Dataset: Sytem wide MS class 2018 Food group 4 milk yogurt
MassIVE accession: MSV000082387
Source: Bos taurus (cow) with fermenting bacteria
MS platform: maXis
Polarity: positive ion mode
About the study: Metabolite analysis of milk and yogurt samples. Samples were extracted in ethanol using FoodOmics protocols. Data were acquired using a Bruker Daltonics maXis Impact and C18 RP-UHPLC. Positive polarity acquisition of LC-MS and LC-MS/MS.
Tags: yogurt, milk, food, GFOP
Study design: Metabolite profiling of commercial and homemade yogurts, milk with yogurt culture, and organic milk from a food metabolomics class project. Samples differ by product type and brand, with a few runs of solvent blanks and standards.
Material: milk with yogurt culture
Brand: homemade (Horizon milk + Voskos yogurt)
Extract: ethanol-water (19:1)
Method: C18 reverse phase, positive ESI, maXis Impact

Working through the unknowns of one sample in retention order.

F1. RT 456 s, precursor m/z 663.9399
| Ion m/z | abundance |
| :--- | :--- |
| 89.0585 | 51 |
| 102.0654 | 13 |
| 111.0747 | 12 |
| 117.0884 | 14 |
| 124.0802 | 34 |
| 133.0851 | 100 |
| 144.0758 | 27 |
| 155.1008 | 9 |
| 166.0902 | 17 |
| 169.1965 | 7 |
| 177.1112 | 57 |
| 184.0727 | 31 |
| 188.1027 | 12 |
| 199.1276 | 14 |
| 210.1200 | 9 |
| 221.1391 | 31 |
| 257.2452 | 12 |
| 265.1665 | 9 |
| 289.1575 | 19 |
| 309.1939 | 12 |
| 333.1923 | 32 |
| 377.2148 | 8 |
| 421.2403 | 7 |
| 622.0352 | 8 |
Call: Small ions: 144.0758 C5H10N3O2+, 102.0654 C3H8N3O+, 89.0585 C4H9O2+.

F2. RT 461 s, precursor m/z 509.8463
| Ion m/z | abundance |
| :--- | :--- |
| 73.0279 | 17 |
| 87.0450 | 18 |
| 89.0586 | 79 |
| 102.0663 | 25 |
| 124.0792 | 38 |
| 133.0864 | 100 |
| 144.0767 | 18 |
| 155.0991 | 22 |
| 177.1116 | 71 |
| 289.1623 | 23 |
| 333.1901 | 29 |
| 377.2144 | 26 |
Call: Small ions: 89.0586 C4H9O2+, 73.0279 C3H5O2+.

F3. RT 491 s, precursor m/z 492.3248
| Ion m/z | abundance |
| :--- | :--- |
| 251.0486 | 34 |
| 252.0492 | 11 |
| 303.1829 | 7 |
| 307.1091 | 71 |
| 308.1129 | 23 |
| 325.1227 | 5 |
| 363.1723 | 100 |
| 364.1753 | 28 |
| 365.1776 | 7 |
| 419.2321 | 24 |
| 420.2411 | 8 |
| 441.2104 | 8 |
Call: Ion formula probably C28H47NO4P+. This ion alone may not settle the call.

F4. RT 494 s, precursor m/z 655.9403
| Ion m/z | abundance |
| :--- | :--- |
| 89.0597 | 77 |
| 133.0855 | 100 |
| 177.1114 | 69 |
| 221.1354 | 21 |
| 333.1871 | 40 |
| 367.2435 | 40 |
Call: Small ions: 133.0855 C6H13O3+, 89.0597 C4H9O2+.

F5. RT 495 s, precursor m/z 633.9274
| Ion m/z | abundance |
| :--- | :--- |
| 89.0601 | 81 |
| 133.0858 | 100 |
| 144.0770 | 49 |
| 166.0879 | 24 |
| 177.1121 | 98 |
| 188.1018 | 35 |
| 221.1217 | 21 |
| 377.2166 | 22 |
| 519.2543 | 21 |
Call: Small ions: 133.0858 C6H13O3+, 89.0601 C4H9O2+.

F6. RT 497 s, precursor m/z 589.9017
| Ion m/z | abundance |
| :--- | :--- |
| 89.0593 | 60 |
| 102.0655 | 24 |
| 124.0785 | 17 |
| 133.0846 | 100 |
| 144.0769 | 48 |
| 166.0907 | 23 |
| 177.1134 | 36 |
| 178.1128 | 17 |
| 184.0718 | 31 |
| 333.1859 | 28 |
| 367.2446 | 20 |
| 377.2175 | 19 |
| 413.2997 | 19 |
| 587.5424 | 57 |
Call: Small ions: 102.0655 C3H8N3O+, 89.0593 C4H9O2+.
